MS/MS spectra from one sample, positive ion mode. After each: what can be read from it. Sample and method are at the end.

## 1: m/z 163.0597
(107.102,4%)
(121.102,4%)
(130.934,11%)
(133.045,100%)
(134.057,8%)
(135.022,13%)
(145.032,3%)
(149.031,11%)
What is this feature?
Ion formula probably C6H11O5+. This scan alone may not settle the call. Eluted at 10.7 min.

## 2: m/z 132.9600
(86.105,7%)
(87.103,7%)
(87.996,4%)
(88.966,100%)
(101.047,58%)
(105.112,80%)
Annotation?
Reads as inorganic or metal-containing ion. This scan alone may not settle the call. Estimated probability 0.78. Eluted at 10.7 min.

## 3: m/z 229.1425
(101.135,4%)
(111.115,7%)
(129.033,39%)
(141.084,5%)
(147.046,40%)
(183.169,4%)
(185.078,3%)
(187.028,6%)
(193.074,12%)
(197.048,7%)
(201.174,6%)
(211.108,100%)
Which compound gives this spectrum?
Ion formula probably C12H21O4+. This scan alone may not settle the call. Some main peaks are unassigned, so the spectrum may be mixed. Eluted at 10.7 min.

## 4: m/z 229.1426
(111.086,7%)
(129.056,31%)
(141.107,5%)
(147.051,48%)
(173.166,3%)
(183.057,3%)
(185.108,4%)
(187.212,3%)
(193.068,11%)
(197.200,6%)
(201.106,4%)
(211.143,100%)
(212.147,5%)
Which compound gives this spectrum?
Ion formula probably C12H21O4+. This scan alone may not settle the call. Some main peaks are unassigned, so the spectrum may be mixed. Eluted at 10.7 min.

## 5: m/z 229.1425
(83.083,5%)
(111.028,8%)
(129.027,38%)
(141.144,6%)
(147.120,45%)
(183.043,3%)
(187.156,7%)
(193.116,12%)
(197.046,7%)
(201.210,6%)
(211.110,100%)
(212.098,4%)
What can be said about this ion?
Ion formula probably C12H21O4+. This scan alone may not settle the call. Some main peaks are unassigned, so the spectrum may be mixed. Eluted at 10.6 min.

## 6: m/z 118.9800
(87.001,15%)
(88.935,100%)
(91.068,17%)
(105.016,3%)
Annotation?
Reads as inorganic or metal-containing ion. This scan alone may not settle the call. Estimated probability 0.78. Eluted at 10.7 min.

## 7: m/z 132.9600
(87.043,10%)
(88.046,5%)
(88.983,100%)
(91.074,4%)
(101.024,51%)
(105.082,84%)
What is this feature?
Reads as inorganic or metal-containing ion. This scan alone may not settle the call. Estimated probability 0.78. Eluted at 10.6 min.

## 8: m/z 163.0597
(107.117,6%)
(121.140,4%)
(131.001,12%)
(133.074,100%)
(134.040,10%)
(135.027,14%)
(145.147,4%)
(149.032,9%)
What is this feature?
Ion formula probably C6H11O5+. This scan alone may not settle the call. Some main peaks are unassigned, so the spectrum may be mixed. Eluted at 10.7 min.

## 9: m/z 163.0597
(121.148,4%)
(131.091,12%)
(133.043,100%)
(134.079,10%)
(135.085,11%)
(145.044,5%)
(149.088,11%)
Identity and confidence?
Ion formula probably C6H11O5+. This scan alone may not settle the call. Some main peaks are unassigned, so the spectrum may be mixed. Eluted at 10.6 min.

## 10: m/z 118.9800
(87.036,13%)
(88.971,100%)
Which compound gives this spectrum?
Reads as inorganic or metal-containing ion. This scan alone may not settle the call. Estimated probability 0.78. Eluted at 10.7 min.

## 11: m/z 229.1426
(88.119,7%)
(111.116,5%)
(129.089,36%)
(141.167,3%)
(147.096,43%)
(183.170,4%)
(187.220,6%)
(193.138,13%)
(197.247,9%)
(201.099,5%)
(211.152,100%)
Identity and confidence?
Ion formula probably C12H21O4+. This scan alone may not settle the call. Some main peaks are unassigned, so the spectrum may be mixed. Eluted at 10.6 min.

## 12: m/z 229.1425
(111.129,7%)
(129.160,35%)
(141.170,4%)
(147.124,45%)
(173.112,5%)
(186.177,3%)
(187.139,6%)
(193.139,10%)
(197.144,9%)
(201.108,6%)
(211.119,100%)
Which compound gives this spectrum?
Ion formula probably C12H21O4+. This scan alone may not settle the call. Some main peaks are unassigned, so the spectrum may be mixed. Eluted at 10.7 min.

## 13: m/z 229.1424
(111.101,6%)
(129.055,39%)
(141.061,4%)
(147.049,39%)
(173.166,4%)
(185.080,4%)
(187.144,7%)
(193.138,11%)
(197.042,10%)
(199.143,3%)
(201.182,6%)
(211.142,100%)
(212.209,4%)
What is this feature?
Ion formula probably C12H21O4+. This scan alone may not settle the call. Some main peaks are unassigned, so the spectrum may be mixed. Eluted at 10.7 min.

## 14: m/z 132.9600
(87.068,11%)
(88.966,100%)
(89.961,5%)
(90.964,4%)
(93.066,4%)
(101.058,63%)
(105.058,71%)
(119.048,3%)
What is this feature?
Reads as inorganic or metal-containing ion. This scan alone may not settle the call. Estimated probability 0.78. Eluted at 10.7 min.

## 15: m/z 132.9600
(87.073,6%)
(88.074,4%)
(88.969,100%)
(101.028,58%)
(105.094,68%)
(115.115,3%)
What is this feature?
Reads as inorganic or metal-containing ion. This scan alone may not settle the call. Estimated probability 0.78. Eluted at 10.7 min.

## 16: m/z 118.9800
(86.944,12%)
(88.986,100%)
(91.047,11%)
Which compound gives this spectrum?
Reads as inorganic or metal-containing ion. Estimated probability 0.80. Eluted at 10.7 min.

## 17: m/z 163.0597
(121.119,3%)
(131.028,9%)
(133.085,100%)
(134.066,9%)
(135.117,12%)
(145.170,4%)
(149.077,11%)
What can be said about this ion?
Ion formula probably C6H11O5+. This scan alone may not settle the call. Some main peaks are unassigned, so the spectrum may be mixed. Eluted at 10.7 min.

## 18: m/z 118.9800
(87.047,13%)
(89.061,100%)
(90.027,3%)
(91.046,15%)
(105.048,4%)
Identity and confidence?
Reads as inorganic or metal-containing ion. This scan alone may not settle the call. Estimated probability 0.78. Eluted at 10.7 min.

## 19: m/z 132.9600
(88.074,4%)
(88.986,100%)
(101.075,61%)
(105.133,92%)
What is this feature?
Reads as inorganic or metal-containing ion. This scan alone may not settle the call. Estimated probability 0.78. Eluted at 10.6 min.

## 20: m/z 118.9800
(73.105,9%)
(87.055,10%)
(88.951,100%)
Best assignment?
Reads as inorganic or metal-containing ion. This scan alone may not settle the call. Estimated probability 0.78. Eluted at 10.6 min.

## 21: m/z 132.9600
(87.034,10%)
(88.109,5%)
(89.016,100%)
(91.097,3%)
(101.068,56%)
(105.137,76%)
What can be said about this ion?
Reads as inorganic or metal-containing ion. This scan alone may not settle the call. Estimated probability 0.78. Eluted at 10.7 min.

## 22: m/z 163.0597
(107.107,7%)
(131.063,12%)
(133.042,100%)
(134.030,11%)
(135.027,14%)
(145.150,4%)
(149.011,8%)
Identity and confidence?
Ion formula probably C6H11O5+. This scan alone may not settle the call. Some main peaks are unassigned, so the spectrum may be mixed. Eluted at 10.6 min.

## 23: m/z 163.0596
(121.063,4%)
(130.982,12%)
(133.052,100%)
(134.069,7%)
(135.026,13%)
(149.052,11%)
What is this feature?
Ion formula probably C6H11O5+. This scan alone may not settle the call. Eluted at 10.7 min.

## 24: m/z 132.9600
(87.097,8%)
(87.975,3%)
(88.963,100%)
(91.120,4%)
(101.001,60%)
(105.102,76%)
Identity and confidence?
Reads as inorganic or metal-containing ion. This scan alone may not settle the call. Estimated probability 0.78. Eluted at 10.7 min.

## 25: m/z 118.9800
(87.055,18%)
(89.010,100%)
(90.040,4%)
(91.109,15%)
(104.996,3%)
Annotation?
Reads as inorganic or metal-containing ion. This scan alone may not settle the call. Estimated probability 0.78. Eluted at 10.6 min.

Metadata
Species: Homo sapiens
Acquired on: LTQ Orbitrap Velos (Thermo Scientific)
Sample metadata: material: maternal plasma
Study: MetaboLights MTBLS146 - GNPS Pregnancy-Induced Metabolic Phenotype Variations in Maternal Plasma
